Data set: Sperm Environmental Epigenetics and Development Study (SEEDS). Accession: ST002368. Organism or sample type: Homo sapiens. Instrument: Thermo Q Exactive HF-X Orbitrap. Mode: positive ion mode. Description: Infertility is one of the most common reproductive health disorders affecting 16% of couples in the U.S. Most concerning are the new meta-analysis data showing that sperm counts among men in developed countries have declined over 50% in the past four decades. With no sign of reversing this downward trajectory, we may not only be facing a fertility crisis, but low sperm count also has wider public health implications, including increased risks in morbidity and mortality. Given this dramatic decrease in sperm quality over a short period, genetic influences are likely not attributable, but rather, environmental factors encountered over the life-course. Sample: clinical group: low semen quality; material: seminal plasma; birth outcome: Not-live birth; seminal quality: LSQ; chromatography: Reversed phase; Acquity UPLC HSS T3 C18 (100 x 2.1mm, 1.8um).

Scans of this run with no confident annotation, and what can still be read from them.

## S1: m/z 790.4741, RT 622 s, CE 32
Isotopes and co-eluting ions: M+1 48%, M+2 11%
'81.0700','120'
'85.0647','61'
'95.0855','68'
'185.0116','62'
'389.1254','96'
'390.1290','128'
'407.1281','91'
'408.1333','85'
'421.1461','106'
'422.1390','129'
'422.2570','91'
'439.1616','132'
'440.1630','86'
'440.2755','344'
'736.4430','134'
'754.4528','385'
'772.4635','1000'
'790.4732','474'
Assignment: Best ion formula, uncertain: C43H68NO12+.
Assigned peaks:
- 790.4732: C43H68NO12+ (precursor)
- 772.4635: C43H66NO11+ (loss of H2O)
- 754.4528: C43H64NO10+ (loss of 2 H2O)
- 736.4430: C43H62NO9+ (loss of 3 H2O)
- 439.1616: C21H27O10+
- 422.1390: C27H20NO4+
- 407.1281: C27H19O4+
- 390.1290: C30H16N+
- 95.0855: C7H11+
- 85.0647: C5H9O+
- 81.0700: C6H9+

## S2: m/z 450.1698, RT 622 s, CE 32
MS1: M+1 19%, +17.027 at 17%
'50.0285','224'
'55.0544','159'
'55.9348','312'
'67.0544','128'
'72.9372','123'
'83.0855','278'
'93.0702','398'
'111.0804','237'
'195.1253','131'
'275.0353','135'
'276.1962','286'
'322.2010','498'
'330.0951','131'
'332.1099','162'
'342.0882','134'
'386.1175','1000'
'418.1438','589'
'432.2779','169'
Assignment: Precursor loses CH4O to 418.1438. Small ions: 111.0804 C7H11O+, 93.0702 C7H9+, 83.0855 C6H11+, 67.0544 C5H7+, 55.0544 C4H7+. Candidate ion formulas, none certain: C21H28N3O6S+, score 0.24. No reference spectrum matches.

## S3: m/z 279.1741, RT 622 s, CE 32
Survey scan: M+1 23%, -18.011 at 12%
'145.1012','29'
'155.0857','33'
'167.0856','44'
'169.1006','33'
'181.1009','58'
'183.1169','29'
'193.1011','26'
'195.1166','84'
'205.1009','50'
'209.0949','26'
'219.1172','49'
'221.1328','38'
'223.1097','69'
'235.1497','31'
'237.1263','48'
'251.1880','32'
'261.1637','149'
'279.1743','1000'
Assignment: Tentatively the lipid FA 20:8 (C20H24O2, [M+H-H2O]+).
Assigned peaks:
- 279.1743: C20H23O+ (precursor)
- 261.1637: C20H21+ (loss of H2O)
- 221.1328: C17H17+ (loss of C3H6O)
- 219.1172: C17H15+ (loss of C3H8O)
- 205.1009: C16H13+ (loss of C4H10O)
- 195.1166: C15H15+ (loss of C5H8O)
- 193.1011: C15H13+ (loss of C5H10O)
- 183.1169: C14H15+ (loss of C6H8O)
- 181.1009: C14H13+ (loss of C6H10O)
- 169.1006: C13H13+
- 167.0856: C13H11+
- 155.0857: C12H11+
- 145.1012: C11H13+

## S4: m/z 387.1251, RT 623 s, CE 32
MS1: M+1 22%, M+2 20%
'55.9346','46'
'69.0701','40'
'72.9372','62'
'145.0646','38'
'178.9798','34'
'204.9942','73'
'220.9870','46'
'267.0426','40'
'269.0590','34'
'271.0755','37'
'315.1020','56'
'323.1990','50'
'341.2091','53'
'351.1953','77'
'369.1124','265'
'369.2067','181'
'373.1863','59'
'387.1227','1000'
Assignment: Small ions: 69.0701 C5H9+. Formula: undetermined. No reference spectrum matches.

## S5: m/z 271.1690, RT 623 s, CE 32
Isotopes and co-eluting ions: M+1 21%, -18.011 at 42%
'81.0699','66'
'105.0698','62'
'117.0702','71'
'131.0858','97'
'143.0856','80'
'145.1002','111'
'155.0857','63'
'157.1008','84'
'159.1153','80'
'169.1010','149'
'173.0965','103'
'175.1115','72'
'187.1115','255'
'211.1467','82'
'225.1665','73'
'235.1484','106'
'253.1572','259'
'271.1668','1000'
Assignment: Precursor loses 2 H2O to 235.1484. Small ions: 169.1010 C13H13+, 157.1008 C12H13+, 155.0857 C12H11+, 143.0856 C11H11+, 131.0858 C10H11+, 117.0702 C9H9+, 105.0698 C8H9+, 81.0699 C6H9+. Formula: undetermined. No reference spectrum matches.

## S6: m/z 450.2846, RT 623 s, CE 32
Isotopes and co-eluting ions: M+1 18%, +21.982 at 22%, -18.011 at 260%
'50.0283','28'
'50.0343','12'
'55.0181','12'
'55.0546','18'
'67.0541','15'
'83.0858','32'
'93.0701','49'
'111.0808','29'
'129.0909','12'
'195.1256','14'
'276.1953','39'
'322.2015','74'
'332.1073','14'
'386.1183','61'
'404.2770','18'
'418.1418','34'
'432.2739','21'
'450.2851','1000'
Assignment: Best ion formula, uncertain: C25H40NO6+.
Assigned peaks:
- 450.2851: C25H40NO6+ (precursor)
- 432.2739: C25H38NO5+ (loss of H2O)
- 322.2015: C18H28NO4+
- 276.1953: C17H26NO2+
- 195.1256: C11H17NO2+•
- 129.0909: C7H13O2+
- 111.0808: C7H11O+
- 93.0701: C7H9+
- 83.0858: C6H11+
- 67.0541: C5H7+
- 55.0546: C4H7+
- 55.0181: C3H3O+

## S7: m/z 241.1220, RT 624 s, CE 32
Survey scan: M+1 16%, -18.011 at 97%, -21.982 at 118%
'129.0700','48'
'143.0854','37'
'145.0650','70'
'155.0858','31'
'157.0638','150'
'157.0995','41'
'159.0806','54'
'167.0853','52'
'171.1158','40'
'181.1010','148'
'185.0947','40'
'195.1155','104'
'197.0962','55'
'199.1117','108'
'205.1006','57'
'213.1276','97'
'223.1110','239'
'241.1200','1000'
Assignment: Precursor loses H2O to 223.1110, CO to 213.1276, C2H2O to 199.1117, C2H4O2 to 181.1010. Small ions: 155.0858 C12H11+, 143.0854 C11H11+, 129.0700 C10H9+. Formula: undetermined. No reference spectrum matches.

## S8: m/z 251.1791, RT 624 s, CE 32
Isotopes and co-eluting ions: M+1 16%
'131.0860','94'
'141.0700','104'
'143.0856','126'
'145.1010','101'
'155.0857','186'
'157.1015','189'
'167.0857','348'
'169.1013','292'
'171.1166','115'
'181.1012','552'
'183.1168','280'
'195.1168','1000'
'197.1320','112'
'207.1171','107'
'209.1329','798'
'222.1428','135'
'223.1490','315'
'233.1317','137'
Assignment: Precursor loses C2H4 to 223.1490, C3H6 to 209.1329, C4H8 to 195.1168, C5H8 to 183.1168. Candidate ion formulas, none certain: C19H23+, score 0.88. Assuming C19H23+: main product ions: 223.1490 C17H19+, 209.1329 C16H17+, 207.1171 C16H15+, 197.1320 C15H17+, 195.1168 C15H15+, 183.1168 C14H15+, 181.1012 C14H13+, 171.1166 C13H15+, 169.1013 C13H13+, 167.0857 C13H11+, 157.1015 C12H13+, 155.0857 C12H11+, 145.1010 C11H13+, 143.0856 C11H11+, 141.0700 C11H9+, 131.0860 C10H11+. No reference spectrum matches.

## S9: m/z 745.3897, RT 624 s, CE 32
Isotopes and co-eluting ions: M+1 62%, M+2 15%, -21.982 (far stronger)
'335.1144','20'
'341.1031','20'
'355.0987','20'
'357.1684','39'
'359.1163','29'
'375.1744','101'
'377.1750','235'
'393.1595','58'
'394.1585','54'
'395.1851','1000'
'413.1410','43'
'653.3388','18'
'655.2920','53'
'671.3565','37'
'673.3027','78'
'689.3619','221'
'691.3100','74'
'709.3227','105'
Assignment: Formula: undetermined. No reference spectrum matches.

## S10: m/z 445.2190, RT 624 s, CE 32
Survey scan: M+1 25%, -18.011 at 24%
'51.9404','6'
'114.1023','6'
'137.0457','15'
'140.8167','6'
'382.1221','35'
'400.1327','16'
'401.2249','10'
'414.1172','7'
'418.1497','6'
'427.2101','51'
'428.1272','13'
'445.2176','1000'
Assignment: Best ion formula, uncertain: C23H34NaO7+.

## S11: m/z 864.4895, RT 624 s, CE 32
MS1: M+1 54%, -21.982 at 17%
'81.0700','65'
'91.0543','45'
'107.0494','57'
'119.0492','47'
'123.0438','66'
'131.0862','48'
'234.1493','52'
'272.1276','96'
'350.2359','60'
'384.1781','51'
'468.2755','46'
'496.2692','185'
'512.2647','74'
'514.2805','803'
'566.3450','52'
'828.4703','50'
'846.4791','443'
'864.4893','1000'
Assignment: Precursor loses H2O to 846.4791. Small ions: 131.0862 C10H11+, 123.0438 C7H7O2+, 107.0494 C7H7O+, 91.0543 C7H7+, 81.0700 C6H9+. Formula: undetermined. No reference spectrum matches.

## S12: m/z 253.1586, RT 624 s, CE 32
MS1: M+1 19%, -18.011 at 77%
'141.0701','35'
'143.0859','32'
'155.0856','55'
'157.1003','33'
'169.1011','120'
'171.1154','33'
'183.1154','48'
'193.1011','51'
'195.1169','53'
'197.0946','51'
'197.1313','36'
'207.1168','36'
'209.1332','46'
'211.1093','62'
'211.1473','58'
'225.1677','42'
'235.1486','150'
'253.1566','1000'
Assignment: Precursor loses H2O to 235.1486, C2H2O to 211.1473, C2H6O to 207.1168. Small ions: 169.1011 C13H13+, 155.0856 C12H11+, 143.0859 C11H11+, 141.0701 C11H9+. Formula: undetermined. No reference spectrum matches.

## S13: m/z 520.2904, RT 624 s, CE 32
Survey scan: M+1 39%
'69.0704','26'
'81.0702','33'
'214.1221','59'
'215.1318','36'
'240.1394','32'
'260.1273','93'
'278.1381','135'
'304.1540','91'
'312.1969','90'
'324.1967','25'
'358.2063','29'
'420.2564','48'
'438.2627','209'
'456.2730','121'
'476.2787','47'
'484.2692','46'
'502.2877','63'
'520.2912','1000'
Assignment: Best ion formula, uncertain: C28H42NO8+.
Assigned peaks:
- 520.2912: C28H42NO8+ (precursor)
- 484.2692: C28H38NO6+ (loss of 2 H2O)
- 476.2787: C27H40O7+•
- 456.2730: C24H40O8+•
- 438.2627: C27H36NO4+ (loss of CH6O4)
- 324.1967: C21H26NO2+
- 312.1969: C20H26NO2+
- 304.1540: C17H22NO4+
- 278.1381: C15H20NO4+
- 240.1394: C16H18NO+
- 214.1221: C14H16NO+
- 81.0702: C6H9+
- 69.0704: C5H9+

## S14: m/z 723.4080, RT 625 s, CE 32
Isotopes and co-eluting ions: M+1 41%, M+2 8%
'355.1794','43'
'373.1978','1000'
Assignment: Best ion formula, uncertain: C40H60NaO10+.
Assigned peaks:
- 373.1978: C20H30NaO5+

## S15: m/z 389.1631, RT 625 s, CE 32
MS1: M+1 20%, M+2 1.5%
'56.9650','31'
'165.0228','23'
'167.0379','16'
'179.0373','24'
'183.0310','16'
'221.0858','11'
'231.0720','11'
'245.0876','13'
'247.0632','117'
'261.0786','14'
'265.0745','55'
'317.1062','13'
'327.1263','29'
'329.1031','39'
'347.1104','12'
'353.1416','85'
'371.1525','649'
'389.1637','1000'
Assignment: Reads as metal adduct ion.

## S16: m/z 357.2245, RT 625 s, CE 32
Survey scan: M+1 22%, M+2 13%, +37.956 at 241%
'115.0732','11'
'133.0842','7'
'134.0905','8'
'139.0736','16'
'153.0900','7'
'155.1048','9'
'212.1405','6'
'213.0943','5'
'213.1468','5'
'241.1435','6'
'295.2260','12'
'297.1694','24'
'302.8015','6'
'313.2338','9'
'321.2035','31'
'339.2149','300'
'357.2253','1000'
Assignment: Best ion formula, uncertain: C17H34NaO6+.
Assigned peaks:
- 357.2253: C17H34NaO6+ (precursor)
- 339.2149: C17H32NaO5+ (loss of H2O)
- 139.0736: C6H12NaO2+

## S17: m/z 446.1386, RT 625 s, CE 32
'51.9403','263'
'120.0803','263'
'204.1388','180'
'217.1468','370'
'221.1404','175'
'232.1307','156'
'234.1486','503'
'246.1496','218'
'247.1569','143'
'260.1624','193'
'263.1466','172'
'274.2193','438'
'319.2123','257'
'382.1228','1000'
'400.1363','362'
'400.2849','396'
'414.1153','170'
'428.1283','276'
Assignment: Precursor loses CH2O2 + H2O to 382.1228. Small ions: 120.0803 C8H10N+. Often a marker: 120.0803 (phenylalanine immonium); isomers are possible. Formula: undetermined. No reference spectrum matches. The spectrum may be mixed.

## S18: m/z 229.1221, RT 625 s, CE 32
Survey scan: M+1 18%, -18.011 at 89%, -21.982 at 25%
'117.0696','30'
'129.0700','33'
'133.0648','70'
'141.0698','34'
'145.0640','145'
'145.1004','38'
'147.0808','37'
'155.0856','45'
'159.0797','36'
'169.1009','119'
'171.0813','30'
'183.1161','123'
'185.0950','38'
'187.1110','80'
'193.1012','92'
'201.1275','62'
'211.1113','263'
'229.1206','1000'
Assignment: Precursor loses H2O to 211.1113, 2 H2O to 193.1012, CH2O2 to 183.1161, C2H4O2 to 169.1009. Small ions: 169.1009 C13H13+, 155.0856 C12H11+, 141.0698 C11H9+, 129.0700 C10H9+, 117.0696 C9H9+. Formula: undetermined. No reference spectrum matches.

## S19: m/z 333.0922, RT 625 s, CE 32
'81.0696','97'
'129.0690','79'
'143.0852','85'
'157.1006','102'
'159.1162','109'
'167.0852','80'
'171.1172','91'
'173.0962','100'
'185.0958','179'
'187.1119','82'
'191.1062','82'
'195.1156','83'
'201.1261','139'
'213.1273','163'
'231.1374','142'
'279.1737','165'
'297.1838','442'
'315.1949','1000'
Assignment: Small ions: 171.1172 C13H15+, 143.0852 C11H11+, 81.0696 C6H9+. Formula: undetermined. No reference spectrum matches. The spectrum may be mixed.

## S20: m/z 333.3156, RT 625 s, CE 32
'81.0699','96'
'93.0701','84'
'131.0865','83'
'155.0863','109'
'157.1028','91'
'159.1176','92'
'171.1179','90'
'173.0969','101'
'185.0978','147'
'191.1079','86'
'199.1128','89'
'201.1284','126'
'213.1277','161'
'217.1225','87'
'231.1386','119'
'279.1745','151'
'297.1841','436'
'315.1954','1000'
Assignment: Small ions: 93.0701 C7H9+, 81.0699 C6H9+. Formula: undetermined. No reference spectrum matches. The spectrum may be mixed.

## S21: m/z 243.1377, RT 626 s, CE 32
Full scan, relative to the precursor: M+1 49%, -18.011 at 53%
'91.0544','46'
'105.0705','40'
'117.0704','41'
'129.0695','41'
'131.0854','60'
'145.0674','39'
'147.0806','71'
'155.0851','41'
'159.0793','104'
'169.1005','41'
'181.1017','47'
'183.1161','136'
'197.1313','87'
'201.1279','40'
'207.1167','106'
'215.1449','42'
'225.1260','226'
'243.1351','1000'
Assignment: Precursor loses 2 H2O to 207.1167, C2H2O to 201.1279, CH2O2 to 197.1313, C2H4O2 to 183.1161. Small ions: 155.0851 C12H11+, 131.0854 C10H11+, 129.0695 C10H9+, 117.0704 C9H9+, 105.0705 C8H9+, 91.0544 C7H7+. Often a marker: 91.0544 (benzyl or tropylium); isomers are possible. Formula: undetermined. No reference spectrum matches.

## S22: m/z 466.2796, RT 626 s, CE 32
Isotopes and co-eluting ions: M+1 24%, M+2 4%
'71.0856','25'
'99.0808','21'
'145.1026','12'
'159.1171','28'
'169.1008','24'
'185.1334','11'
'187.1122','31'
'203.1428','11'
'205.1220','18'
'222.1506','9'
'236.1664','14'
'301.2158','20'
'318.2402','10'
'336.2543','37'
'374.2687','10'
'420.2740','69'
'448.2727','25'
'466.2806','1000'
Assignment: C25H40NO7+; most likely C25H39NO7 as [M+H]+. No structure assigned.
Assigned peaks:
- 466.2806: C25H40NO7+ (precursor)
- 420.2740: C24H38NO5+ (loss of CH2O2)
- 374.2687: C23H36NO3+ (loss of C2H4O4)
- 336.2543: C20H34NO3+
- 301.2158: C20H29O2+
- 205.1220: C13H17O2+
- 203.1428: C14H19O+
- 187.1122: C13H15O+
- 185.1334: C14H17+
- 169.1008: C13H13+
- 159.1171: C12H15+
- 99.0808: C6H11O+
- 71.0856: C5H11+

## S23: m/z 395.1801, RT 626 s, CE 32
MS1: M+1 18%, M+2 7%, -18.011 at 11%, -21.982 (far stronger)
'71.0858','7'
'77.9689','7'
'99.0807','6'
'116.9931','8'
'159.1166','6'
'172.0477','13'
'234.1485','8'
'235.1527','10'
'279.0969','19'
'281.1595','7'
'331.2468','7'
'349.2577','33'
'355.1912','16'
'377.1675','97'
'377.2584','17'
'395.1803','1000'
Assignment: Small ions: 159.1166 C12H15+, 99.0807 C6H11O+, 71.0858 C5H11+. Formula: undetermined. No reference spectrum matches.

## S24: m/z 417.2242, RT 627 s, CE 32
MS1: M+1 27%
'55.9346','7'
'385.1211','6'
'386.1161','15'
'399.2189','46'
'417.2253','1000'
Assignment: Best ion formula, uncertain: C22H34NaO6+. A better scan would help confirm this.

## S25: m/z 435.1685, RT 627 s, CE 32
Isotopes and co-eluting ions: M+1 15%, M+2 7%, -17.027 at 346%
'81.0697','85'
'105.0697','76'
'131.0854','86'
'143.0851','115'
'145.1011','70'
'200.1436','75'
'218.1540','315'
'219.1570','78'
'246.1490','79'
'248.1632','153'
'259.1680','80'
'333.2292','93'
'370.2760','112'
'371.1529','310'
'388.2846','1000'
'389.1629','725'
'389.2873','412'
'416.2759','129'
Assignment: Precursor loses CH2O2 to 389.1629, CH2O2 + H2O to 371.1529. Small ions: 145.1011 C11H13+, 143.0851 C11H11+, 131.0854 C10H11+, 105.0697 C8H9+, 81.0697 C6H9+. Formula: undetermined. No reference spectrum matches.
